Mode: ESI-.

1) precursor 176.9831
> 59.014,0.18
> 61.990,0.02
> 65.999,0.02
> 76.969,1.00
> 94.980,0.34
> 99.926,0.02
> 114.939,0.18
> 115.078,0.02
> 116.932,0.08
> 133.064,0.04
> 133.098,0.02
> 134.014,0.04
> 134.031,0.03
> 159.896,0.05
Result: Reads as inorganic or metal-containing ion. The spectrum may be mixed. RT 0.1 min. CE 30.

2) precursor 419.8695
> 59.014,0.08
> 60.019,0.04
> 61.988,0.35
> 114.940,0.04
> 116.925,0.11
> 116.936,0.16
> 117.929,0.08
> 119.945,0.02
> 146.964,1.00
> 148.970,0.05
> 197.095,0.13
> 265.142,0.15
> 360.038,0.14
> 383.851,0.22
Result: Reads as inorganic or metal-containing ion. RT 0.2 min. CE 30.

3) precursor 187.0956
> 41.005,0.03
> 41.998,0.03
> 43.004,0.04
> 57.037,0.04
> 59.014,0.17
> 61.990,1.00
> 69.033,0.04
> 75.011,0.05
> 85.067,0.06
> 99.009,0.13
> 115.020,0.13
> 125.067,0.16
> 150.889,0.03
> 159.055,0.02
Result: No confident match or formula. The spectrum may be mixed. RT 0.2 min. CE 30.

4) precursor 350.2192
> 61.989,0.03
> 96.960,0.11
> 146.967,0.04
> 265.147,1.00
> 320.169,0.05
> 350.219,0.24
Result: Unknown. The spectrum may be mixed. RT 0.2 min. CE 30.

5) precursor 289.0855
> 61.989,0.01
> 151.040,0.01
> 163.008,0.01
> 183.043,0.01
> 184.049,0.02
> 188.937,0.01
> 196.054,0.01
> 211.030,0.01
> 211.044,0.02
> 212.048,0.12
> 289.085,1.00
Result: Tentative formulas, best first: C11H17N2O5S- 0.27. RT 0.2 min. CE 30.

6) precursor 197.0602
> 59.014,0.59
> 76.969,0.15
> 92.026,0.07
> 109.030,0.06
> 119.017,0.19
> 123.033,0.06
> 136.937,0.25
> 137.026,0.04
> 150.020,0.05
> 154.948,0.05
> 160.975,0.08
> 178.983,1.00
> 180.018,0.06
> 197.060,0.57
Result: C13H9O2-; most likely C13H10O2 as [M-H]-. No structure assigned. Some main peaks are unassigned, so the spectrum may be mixed. The spectrum may be mixed. RT 0.2 min. CE 30.

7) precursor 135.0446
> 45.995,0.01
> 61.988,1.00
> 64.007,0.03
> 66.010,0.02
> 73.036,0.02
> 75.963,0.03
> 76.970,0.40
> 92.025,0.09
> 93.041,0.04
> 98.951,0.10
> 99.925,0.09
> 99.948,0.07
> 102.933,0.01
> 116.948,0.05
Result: Tentative composition C8H7O2-. Some main peaks are unassigned, so the spectrum may be mixed. The spectrum may be mixed. RT 0.3 min. CE 30.

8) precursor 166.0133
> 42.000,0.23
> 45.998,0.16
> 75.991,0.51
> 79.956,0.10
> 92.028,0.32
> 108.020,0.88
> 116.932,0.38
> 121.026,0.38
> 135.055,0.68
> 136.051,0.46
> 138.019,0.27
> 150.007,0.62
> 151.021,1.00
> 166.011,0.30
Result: By mass alone: 108.020 C4H2N3O-. The spectrum may be mixed. RT 0.3 min. CE 30.

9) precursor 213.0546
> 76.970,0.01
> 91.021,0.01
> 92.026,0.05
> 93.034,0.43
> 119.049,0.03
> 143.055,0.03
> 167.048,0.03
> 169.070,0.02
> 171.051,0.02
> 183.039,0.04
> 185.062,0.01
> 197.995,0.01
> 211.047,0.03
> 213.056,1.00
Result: Composition C13H9O3-; not identified further. A better scan would help confirm this. RT 0.3 min. CE 30.
Peak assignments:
m/z 213.056 C13H9O3- (precursor)
m/z 93.034 C6H5O- (C7H4O2 lost)
m/z 92.026 C6H4O-•

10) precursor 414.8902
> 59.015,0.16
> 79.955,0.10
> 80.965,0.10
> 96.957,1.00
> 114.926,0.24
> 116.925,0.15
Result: Reads as inorganic or metal-containing ion. RT 0.3 min. CE 30.

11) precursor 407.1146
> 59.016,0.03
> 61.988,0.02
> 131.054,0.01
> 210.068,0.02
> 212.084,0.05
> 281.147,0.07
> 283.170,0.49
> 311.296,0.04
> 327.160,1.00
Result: C20H23O7S-; most likely C20H24O7S as [M-H]-. No structure assigned. RT 0.4 min. CE 30.
Peak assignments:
m/z 327.160 C20H23O4- (SO3 lost)
m/z 283.170 C19H23O2- (CO5S lost)

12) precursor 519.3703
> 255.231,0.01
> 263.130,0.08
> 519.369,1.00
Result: Composition C31H51O6-; not identified further. A better scan would help confirm this. RT 0.4 min. CE 30.
Peak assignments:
m/z 519.369 C31H51O6- (precursor)
m/z 263.130 C15H19O4-
m/z 255.231 C16H31O2-

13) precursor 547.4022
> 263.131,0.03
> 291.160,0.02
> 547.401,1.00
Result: Tentative composition C33H55O6-. A better scan would help confirm this. RT 0.4 min. CE 30.

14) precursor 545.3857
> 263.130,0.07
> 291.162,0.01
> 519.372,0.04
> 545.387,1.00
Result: Tentative composition C33H53O6-. A better scan would help confirm this. RT 0.4 min. CE 30.
Peak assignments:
m/z 545.387 C33H53O6- (precursor)
m/z 519.372 C31H51O6- (C2H2 lost)
m/z 291.162 C17H23O4-
m/z 263.130 C15H19O4-

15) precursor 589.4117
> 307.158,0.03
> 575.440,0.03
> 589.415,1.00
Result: Tentative composition C32H63O5P2-. RT 0.4 min. CE 30.
Peak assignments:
m/z 589.415 C32H63O5P2- (precursor)
m/z 307.158 C14H29O3P2-

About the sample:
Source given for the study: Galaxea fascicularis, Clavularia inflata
Mass spectrometer: ABI Sciex 6600 TripleTOF
This injection: treatment: control (27 °C); material: whole coral holobiont; method: HILIC, negative mode; time: 72 h; chromatography: HILIC; ACQUITY UPLC BEH Amide (100 x 2.1mm,1.7um)
Data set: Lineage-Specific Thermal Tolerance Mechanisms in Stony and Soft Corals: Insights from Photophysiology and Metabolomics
